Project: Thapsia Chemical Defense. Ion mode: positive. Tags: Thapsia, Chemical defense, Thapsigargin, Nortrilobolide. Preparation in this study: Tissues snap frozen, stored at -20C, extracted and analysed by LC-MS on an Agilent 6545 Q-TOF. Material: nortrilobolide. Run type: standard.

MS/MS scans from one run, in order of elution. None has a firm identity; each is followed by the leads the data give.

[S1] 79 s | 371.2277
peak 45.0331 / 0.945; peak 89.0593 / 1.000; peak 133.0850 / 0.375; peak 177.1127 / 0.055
Likely Octaethylene glycol, OCCOCCOCCOCCOCCOCCOCCOCCO (C16H34O9, [M+H]+). Class: Organooxygen compounds.
Structure candidates for C16H34O9 [M+H]+, most likely first: Octaethylene glycol, OCCOCCOCCOCCOCCOCCOCCOCCO, p=0.85; other, p=0.15
Peaks: m/z 45.0331 C2H5O+; m/z 89.0593 C4H9O2+ (*CCOCCO); m/z 133.0850 C6H13O3+ (*CCOCCOCCO); m/z 177.1127 C8H17O4+ (*CCOCCOCCOCCO)

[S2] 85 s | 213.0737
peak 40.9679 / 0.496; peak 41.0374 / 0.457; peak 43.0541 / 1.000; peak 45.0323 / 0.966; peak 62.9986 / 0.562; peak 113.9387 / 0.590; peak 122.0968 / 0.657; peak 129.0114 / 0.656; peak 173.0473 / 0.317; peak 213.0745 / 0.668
By mass alone: 45.0323 C2H5O+, 43.0541 C3H7+, 41.0374 C3H5+.

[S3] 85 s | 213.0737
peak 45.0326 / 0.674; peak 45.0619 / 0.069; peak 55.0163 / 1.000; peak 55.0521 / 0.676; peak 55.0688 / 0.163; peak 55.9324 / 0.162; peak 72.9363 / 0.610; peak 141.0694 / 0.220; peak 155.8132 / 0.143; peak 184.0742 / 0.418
By mass alone: 141.0694 C11H9+, 45.0326 C2H5O+.

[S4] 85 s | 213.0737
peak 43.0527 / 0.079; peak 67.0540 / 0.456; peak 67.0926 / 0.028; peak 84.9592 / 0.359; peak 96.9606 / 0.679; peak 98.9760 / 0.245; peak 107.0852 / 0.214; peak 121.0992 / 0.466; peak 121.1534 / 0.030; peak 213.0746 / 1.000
By mass alone: 107.0852 C8H11+, 67.0540 C5H7+.

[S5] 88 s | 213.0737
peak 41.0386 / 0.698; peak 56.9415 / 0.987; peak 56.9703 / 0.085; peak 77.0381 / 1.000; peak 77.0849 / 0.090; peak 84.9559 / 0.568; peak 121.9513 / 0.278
By mass alone: 77.0381 C6H5+, 41.0386 C3H5+.

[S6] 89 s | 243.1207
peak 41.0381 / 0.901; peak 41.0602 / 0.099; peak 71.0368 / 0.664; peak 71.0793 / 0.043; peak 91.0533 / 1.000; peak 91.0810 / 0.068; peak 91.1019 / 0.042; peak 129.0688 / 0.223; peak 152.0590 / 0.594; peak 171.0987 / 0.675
Ion formula probably C10H20NaO5+. This ion alone may not settle the call.
Peaks: m/z 41.0381 C3H5+; m/z 91.0533 C7H7+; m/z 129.0688 C10H9+; m/z 171.0987 C7H16NaO3+

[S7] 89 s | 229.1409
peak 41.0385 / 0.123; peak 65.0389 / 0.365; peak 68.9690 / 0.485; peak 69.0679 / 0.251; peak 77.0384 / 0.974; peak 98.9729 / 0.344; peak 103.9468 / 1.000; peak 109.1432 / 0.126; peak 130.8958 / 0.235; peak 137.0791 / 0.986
Unknown.

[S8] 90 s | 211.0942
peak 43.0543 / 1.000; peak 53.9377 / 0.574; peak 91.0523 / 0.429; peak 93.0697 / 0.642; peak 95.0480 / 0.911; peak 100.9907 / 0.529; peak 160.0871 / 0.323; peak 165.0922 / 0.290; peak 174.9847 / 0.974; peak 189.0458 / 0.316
Ion formula probably C9H16NaO4+. A better scan would help confirm this.
Peaks: m/z 43.0543 C3H7+; m/z 93.0697 C7H9+; m/z 95.0480 C6H7O+
